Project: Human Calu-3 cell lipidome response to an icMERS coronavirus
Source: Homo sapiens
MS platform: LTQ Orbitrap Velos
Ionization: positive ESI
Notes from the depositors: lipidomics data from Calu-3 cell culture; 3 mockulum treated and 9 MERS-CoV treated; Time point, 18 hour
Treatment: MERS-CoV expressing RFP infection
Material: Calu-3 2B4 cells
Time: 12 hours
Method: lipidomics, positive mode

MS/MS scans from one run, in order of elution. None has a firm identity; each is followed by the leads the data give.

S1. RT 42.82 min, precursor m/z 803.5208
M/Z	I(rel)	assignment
184.143	75
219.133	58
220.191	62
293.197	111	C14H29O6+
311.178	202	C17H28O3P+
339.225	1000
385.286	497	C22H42O3P+
465.326	161
604.513	84
618.634	76
621.507	69	C38H69O6+
649.607	115
663.587	68
743.786	61
745.635	102
761.602	71
785.600	501
786.574	109
What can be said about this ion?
Tentative composition C46H76O9P+. This scan alone may not settle the call. Confidence 0.69.

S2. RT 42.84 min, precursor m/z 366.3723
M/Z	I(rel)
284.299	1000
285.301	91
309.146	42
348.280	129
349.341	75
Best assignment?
Ion formula C24H48NO+; adduct and structure open. This scan alone may not settle the call. Some main peaks are unassigned, so the spectrum may be mixed.

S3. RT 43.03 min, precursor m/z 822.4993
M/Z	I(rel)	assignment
270.150	37
325.228	81	C21H29N2O+
330.207	22
368.143	273
370.188	34
382.177	103
386.167	185
548.406	33
586.378	1000	C38H49N3NaO+
588.405	53
601.498	31
604.397	440
765.461	55
766.527	363
Annotation?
Ion C48H69N3NaO7+, likely [M+Na]+ of C48H69N3O7; structure open. This scan alone may not settle the call. Confidence 0.83.
Possible structures for C48H69N3O7 [M+Na]+ (probability): CC(C)(C)c1cc(Cn2c(=O)n(Cc3cc(C(C)(C)C)c(O)c(C(C)(C)C)c3)c(=O)n(Cc3cc(C(C)(C)C)c(O)c(C(C)(C)CO)c3)c2=O)cc(C(C)(C)C)c1O (in silico) (5%); CC(C)(C)c1cc(Cn2c(=O)n(Cc3cc(C(C)(C)C)c(O)c(C(C)(C)C)c3)c(=O)n(C(O)c3cc(C(C)(C)C)c(O)c(C(C)(C)C)c3)c2=O)cc(C(C)(C)C)c1O (in silico) (3%); CC(C)(C)c1cc(Cn2c(=O)n(Cc3cc(C(C)(C)C)c(O)c(C(C)(C)C)c3)c(=O)n(Cc3cc(C(C)(C)C)c(O)c(C(C)(C)C)c3O)c2=O)cc(C(C)(C)C)c1O (in silico) (3%); something else (89%)

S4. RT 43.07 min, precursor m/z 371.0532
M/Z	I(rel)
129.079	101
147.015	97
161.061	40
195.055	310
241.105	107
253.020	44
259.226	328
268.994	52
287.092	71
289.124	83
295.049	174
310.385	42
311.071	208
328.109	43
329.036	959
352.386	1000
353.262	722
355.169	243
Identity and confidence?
Reads as metal adduct ion. This scan alone may not settle the call. Confidence 0.76.

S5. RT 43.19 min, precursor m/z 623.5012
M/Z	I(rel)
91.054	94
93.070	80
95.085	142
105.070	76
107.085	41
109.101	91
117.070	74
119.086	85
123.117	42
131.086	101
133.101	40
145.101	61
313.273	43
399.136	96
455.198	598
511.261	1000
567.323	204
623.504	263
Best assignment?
By mass alone: 145.101 C11H13+, 131.086 C10H11+, 119.086 C9H11+, 117.070 C9H9+, 109.101 C8H13+, 105.070 C8H9+, 95.085 C7H11+, 93.070 C7H9+, 91.054 C7H7+.

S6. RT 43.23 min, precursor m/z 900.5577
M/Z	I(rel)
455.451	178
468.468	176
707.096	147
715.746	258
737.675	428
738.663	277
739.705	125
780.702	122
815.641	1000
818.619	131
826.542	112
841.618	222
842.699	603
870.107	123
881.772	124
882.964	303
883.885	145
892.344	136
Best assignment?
Tentative composition C47H83NO13P+. This ion alone may not settle the call.

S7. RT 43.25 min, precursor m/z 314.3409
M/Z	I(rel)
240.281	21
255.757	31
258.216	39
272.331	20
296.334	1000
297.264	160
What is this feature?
Tentative composition C20H44NO+.

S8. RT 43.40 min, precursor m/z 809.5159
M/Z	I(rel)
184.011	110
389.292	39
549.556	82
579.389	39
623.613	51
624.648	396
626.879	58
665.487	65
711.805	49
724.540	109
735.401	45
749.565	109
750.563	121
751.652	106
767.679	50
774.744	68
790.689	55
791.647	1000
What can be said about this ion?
Tentative composition C41H78O13P+. This ion alone may not settle the call. Some main peaks are unassigned, so the spectrum may be mixed.

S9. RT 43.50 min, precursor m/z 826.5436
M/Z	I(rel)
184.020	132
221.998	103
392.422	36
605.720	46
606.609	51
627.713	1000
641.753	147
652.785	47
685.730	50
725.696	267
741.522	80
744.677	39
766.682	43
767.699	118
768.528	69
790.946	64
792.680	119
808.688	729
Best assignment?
Tentative composition C41H81NO13P+. This ion alone may not settle the call. Some main peaks are unassigned, so the spectrum may be mixed.

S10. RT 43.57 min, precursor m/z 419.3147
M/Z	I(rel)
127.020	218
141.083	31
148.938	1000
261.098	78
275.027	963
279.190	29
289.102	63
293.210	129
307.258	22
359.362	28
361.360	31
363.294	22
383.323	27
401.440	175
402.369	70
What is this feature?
Ion formula C26H43O4+; adduct and structure open. This scan alone may not settle the call. Some main peaks are unassigned, so the spectrum may be mixed.

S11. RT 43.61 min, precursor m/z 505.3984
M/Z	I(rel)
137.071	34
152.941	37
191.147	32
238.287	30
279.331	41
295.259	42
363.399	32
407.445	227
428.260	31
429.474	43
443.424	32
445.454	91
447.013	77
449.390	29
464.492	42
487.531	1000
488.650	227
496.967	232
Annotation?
Tentative composition C30H53N2O4+. This scan alone may not settle the call.

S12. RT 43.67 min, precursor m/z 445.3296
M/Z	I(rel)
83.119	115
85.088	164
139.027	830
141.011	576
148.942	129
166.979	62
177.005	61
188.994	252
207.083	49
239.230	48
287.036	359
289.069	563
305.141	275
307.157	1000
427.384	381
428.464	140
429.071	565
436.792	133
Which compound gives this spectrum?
Tentative composition C28H45O4+. This scan alone may not settle the call. Some main peaks are unassigned, so the spectrum may be mixed.

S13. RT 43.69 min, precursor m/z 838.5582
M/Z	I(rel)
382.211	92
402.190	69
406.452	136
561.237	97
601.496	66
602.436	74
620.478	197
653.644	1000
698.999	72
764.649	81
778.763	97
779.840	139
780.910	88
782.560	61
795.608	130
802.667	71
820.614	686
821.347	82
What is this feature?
Tentative composition C46H81NO10P+. This scan alone may not settle the call. Some main peaks are unassigned, so the spectrum may be mixed.

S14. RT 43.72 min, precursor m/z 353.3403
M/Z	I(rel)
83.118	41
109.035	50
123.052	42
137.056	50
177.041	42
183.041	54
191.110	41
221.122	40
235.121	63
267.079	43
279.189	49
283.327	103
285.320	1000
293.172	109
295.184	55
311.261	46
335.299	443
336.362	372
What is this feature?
Ion formula C23H45O2+; adduct and structure open. This scan alone may not settle the call. Some main peaks are unassigned, so the spectrum may be mixed.

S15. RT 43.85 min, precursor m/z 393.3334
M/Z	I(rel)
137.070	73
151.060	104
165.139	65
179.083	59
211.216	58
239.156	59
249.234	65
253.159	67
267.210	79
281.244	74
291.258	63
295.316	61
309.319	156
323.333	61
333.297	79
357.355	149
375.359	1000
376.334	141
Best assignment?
Tentative composition C25H45O3+. This scan alone may not settle the call. Some main peaks are unassigned, so the spectrum may be mixed.
